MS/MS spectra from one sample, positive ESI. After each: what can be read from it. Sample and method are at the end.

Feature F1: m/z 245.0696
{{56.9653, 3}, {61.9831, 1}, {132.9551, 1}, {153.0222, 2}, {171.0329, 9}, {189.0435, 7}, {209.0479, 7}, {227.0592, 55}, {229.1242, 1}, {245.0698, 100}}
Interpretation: Reads as metal adduct ion. Confidence 0.92. It comes off at 3.2 min.

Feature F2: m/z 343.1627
{{55.0547, 6} [C4H7+], {81.0700, 5} [C6H9+], {140.0735, 6}, {161.1321, 6} [C12H17+ (loss of C5H7N2NaO4)], {188.1241, 6}, {198.7931, 6}, {202.1095, 6} [C12H14N2O+•], {243.2741, 7}, {297.0005, 6}, {315.1677, 9} [C16H24N2NaO3+ (loss of CO)], {343.1631, 100} [C17H24N2NaO4+ precursor]}
Interpretation: Best ion formula, uncertain: C17H24N2NaO4+. A better scan would help confirm this. Confidence 0.84. It comes off at 3.7 min.

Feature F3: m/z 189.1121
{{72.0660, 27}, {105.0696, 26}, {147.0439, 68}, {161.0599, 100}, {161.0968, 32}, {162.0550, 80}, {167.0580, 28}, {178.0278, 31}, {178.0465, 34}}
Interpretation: Composition C9H17O4+; not identified further. A better scan would help confirm this. It comes off at 3.2 min.

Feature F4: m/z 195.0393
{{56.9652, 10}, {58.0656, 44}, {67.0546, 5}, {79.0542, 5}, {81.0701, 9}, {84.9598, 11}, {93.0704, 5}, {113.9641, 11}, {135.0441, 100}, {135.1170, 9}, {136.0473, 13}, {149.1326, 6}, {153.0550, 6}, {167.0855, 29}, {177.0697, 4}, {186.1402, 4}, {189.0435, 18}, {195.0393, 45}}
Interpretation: No annotation. It comes off at 3.6 min.

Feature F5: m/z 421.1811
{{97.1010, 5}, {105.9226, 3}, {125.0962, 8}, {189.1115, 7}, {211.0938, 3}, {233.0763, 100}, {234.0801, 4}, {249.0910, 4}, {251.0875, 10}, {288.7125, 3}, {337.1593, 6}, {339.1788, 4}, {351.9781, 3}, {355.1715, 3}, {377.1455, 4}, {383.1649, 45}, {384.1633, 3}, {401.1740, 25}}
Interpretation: Neutral losses: HF to 401.1740. Low-mass fragments fit 125.0962 C8H13O+. It comes off at 3.2 min.

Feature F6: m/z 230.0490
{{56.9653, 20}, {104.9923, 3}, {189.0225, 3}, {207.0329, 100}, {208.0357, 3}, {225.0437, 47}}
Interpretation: Reads as siloxane background ion. Confidence 0.95. It comes off at 3.6 min.

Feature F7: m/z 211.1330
{{81.0336, 27} [C5H5O+ (loss of C7H14O2)], {81.0700, 63} [C6H9+ (loss of C6H10O3)], {83.0493, 51} [C5H7O+ (loss of C7H12O2)], {97.0653, 30} [C6H9O+ (loss of C6H10O2)], {109.0647, 68} [C7H9O+ (loss of C5H10O2)], {119.0853, 33} [C9H11+ (loss of C3H8O3)], {123.1169, 29} [C9H15+ (loss of C3H4O3)], {127.0753, 36} [C7H11O2+ (loss of C5H8O)], {147.1169, 52} [C11H15+ (loss of CH2O2 + H2O)], {151.1117, 32} [C10H15O+ (loss of C2H4O2)], {153.0694, 26}, {155.0853, 65}, {165.0697, 42}, {165.1268, 27} [C11H17O+ (loss of CH2O2)], {175.1116, 28} [C12H15O+ (loss of 2 H2O)], {183.0791, 100}, {193.1221, 35} [C12H17O2+ (loss of H2O)], {211.1328, 52} [C12H19O3+ precursor]}
Interpretation: Composition C12H19O3+; not identified further. Confidence 1.00. It comes off at 3.3 min.

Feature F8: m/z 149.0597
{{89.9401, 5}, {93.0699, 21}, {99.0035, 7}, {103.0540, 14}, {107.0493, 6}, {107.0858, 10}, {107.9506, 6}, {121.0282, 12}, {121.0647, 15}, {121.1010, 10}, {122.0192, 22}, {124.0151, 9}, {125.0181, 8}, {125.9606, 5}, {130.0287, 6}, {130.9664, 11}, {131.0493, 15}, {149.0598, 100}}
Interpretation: Composition C9H9O2+; not identified further. It comes off at 3.3 min.

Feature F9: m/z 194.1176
{{58.0656, 16} [C3H8N+ (loss of C8H8O2)], {69.0133, 2}, {81.0698, 2}, {84.9598, 8}, {107.0492, 4} [C7H7O+ (loss of C4H9NO)], {107.0858, 2}, {135.0440, 66} [C8H7O2+ (loss of C3H9N)], {136.0472, 3}, {183.7754, 2}, {189.0435, 4}, {194.1175, 100} [C11H16NO2+ precursor]}
Interpretation: Tentatively (4-carboxyphenyl)methyl-trimethylazanium, C[N+](C)(C)Cc1ccc(C(=O)O)cc1 (C11H16NO2, [M]+). Confidence 0.56. It comes off at 3.6 min.
Chance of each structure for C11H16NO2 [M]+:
  (4-carboxyphenyl)methyl-trimethylazanium, C[N+](C)(C)Cc1ccc(C(=O)O)cc1 0.56
  (3-carboxyphenyl)methyl-trimethylazanium, C[N+](C)(C)Cc1cccc(C(=O)O)c1 0.06
  other 0.38

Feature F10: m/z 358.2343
{{55.0698, 2}, {58.0209, 2}, {81.0699, 2} [C6H9+], {87.0186, 2} [C2H3N2O2+], {87.0441, 8} [C4H7O2+], {104.0706, 4} [C4H10NO2+], {123.0414, 4}, {146.0919, 5} [C5H12N3O2+], {168.1380, 9} [C10H18NO+ (loss of C7H14N2O4)], {172.1333, 2} [C9H18NO2+ (loss of C8H14N2O3)], {186.1490, 23} [C10H20NO2+ (loss of C7H12N2O3)], {211.1447, 3} [C11H19N2O2+ (loss of C6H13NO3)], {239.1380, 2}, {326.2067, 6} [C16H28N3O4+ (loss of CH4O)], {340.0640, 14}, {340.2247, 13}, {358.2334, 100} [C17H32N3O5+ precursor]}
Interpretation: Best ion formula, uncertain: C17H32N3O5+. A better scan would help confirm this. Confidence 0.77. It comes off at 3.4 min.

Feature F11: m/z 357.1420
{{73.0008, 2}, {143.9449, 2}, {209.0786, 4}, {281.1263, 33} [C15H18N2NaO2+ (loss of C2H4O3)], {299.1368, 3}, {325.1160, 100} [C16H18N2NaO4+ (loss of CH4O)], {326.1191, 9}, {345.7979, 3}, {357.1429, 26} [C17H22N2NaO5+ precursor]}
Interpretation: Ion C17H22N2NaO5+, likely [M+Na]+ of C17H22N2O5; structure open. Class: Carboxylic acids and derivatives. Confidence 0.80. It comes off at 3.6 min.

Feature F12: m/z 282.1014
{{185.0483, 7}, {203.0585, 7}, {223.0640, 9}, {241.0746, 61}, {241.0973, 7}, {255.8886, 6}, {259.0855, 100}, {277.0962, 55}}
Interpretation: Reads as metal adduct ion. Confidence 0.75. It comes off at 3.7 min.

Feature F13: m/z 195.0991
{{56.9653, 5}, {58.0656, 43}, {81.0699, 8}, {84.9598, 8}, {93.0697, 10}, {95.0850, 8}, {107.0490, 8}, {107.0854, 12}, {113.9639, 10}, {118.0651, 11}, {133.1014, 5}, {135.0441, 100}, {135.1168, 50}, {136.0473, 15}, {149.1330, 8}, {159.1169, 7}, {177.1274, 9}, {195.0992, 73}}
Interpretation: Low-mass fragments fit 118.0651 C8H8N+, 95.0850 C7H11+, 81.0699 C6H9+, 58.0656 C3H8N+. It comes off at 3.2 min.

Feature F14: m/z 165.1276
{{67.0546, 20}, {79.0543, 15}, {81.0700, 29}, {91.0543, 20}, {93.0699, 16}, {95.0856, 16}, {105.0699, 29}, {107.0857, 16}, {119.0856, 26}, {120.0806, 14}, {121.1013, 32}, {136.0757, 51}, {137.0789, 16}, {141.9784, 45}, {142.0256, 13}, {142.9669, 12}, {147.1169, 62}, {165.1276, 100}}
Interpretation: Neutral losses: H2O to 147.1169, C2H6O to 119.0856. Low-mass fragments fit 147.1169 C11H15+, 121.1013 C9H13+, 120.0806 C8H10N+, 119.0856 C9H11+, 107.0857 C8H11+, 105.0699 C8H9+, 95.0856 C7H11+, 93.0699 C7H9+, 91.0543 C7H7+, 81.0700 C6H9+, 79.0543 C6H7+, 67.0546 C5H7+. Often a marker: 120.0806 (phenylalanine immonium), 91.0543 (benzyl or tropylium); isomers are possible. It comes off at 3.3 min.

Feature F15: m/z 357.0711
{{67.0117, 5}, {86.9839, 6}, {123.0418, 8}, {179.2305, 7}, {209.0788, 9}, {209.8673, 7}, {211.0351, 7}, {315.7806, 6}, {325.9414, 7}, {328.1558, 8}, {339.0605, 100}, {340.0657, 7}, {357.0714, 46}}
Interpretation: Neutral losses: H2O to 339.0605. Candidate ion formulas, none certain: C14H19ClNaO7+ (47% of fragment height). It comes off at 3.4 min.

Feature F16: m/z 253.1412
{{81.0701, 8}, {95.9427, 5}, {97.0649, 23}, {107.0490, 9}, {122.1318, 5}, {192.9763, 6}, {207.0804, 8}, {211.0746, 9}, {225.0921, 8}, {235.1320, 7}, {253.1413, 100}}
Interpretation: Neutral losses: H2O to 235.1320. Low-mass fragments fit 97.0649 C6H9O+, 81.0701 C6H9+. It comes off at 3.4 min.

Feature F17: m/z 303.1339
{{138.0547, 9} [C7H8NO2+ (loss of C9H11NO2)], {138.0904, 8} [C8H12NO+ (loss of C8H7NO3)], {139.1830, 5}, {166.0499, 25} [C8H8NO3+ (loss of C8H11NO)], {229.1337, 7} [C14H17N2O+ (loss of C2H2O3)], {251.8619, 7}, {257.1282, 40} [C15H17N2O2+ (loss of CH2O2)], {274.0957, 12} [C14H14N2O4+•], {275.1398, 15} [C15H19N2O3+ (loss of CO)], {285.1222, 19}, {303.1342, 100} [C16H19N2O4+ precursor]}
Interpretation: Ion C16H19N2O4+, likely [M+H]+ of C16H18N2O4; structure open. Confidence 0.83. It comes off at 3.7 min.

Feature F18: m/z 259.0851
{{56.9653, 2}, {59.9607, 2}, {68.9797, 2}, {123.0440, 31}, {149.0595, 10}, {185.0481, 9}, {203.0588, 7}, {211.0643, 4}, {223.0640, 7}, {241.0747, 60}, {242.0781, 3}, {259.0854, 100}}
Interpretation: Reads as metal adduct ion. Confidence 0.90. It comes off at 3.7 min.

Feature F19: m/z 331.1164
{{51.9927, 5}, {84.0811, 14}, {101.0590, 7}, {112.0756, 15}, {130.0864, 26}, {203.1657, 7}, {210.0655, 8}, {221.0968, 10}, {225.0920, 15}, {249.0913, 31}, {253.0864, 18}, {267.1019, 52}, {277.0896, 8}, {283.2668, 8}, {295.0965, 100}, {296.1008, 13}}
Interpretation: Neutral losses: 2 H2O to 295.0965. Low-mass fragments fit 130.0864 C6H12NO2+, 112.0756 C6H10NO+, 84.0811 C5H10N+. It comes off at 3.4 min.

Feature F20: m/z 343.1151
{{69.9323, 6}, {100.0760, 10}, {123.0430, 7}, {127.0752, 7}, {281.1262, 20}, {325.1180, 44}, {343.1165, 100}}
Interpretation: Best ion formula, uncertain: C17H20NaO6+. This ion alone may not settle the call. It comes off at 3.3 min.

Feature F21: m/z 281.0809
{{107.0491, 100} [C7H7O+ (loss of C10H6O3)], {108.0526, 5}, {133.0648, 34} [C9H9O+ (loss of C8H4O3)], {144.0564, 4}, {145.0650, 21} [C10H9O+ (loss of C7H4O3)], {159.0800, 5}, {161.0596, 24} [C10H9O2+ (loss of C7H4O2)], {187.0754, 47}, {191.0848, 6} [C15H11+ (loss of C2H2O4)], {209.0965, 4}, {219.0807, 13} [C16H11O+ (loss of CH2O3)], {221.0959, 5}, {235.0745, 3}, {237.0913, 18} [C16H13O2+ (loss of CO2)], {239.1059, 13}, {245.0953, 3}, {263.0720, 20}, {263.1062, 41}}
Interpretation: Ion C17H13O4+, likely [M+H]+ of C17H12O4; structure open. Confidence 0.88. It comes off at 3.2 min.

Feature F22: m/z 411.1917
{{63.0274, 3}, {72.0810, 5} [C4H10N+], {77.0376, 4} [C6H5+ phenyl], {89.1075, 8} [C4H13N2+], {89.9891, 3}, {99.8766, 3}, {117.0340, 5} [C8H5O+], {145.0283, 25} [C9H5O2+], {147.0439, 37} [C9H7O2+ coumaroyl acylium], {165.9153, 5}, {177.0546, 100} [C10H9O3+ feruloyl acylium], {218.1174, 6} [C13H16NO2+ from *CCCCNC(=O)C=Cc1ccc(O)cc1], {235.1441, 27} [C13H19N2O2+ from *NCCCCNC(=O)C=Cc1ccc(O)cc1], {265.1539, 22} [C14H21N2O3+ (loss of C9H6O2)], {324.3741, 3}, {403.4773, 4}}
Interpretation: Likely COc1cc(C=CC(=O)NCCCCNC(=O)C=Cc2ccc(O)cc2)ccc1O (C23H26N2O5, [M+H]+). Class: Cinnamic acids and derivatives. Confidence 0.72. It comes off at 3.4 min.
Chance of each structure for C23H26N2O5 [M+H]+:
  COc1cc(C=CC(=O)NCCCCNC(=O)C=Cc2ccc(O)cc2)ccc1O 0.72
  Coumaroyl feruloylputrescine, COc1cc(C=CC(=O)N(CCCCN)C(=O)C=Cc2ccc(O)cc2)ccc1O 0.04
  other 0.24

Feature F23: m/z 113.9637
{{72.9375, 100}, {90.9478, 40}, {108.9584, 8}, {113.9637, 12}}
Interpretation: Reads as iron adduct ion (FeC2H4NO+). Confidence 0.97. It comes off at 3.7 min.

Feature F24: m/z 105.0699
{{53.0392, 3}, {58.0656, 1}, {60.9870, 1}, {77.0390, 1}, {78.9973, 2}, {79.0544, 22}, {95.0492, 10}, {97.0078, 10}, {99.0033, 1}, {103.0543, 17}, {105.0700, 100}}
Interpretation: Composition C8H9+; not identified further. It comes off at 3.6 min.

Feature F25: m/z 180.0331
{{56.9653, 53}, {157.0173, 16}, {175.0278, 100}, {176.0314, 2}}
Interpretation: Reads as calcium adduct ion (CaC7H10NO2+). Confidence 0.60. It comes off at 3.2 min.

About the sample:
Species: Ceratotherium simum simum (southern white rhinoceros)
Instrument: Q Exactive
Sample metadata: extract: methanol-water (1:1); health: healthy; material: feces; setting: zoo; method: C18 reverse phase, positive ESI, Q Exactive; latitude and longitude as deposited: 32.88 N, 117.23 W; sex: female
Data set: SD Zoo - Rhino fecal samples 2019
Keywords: Rhino, fecal
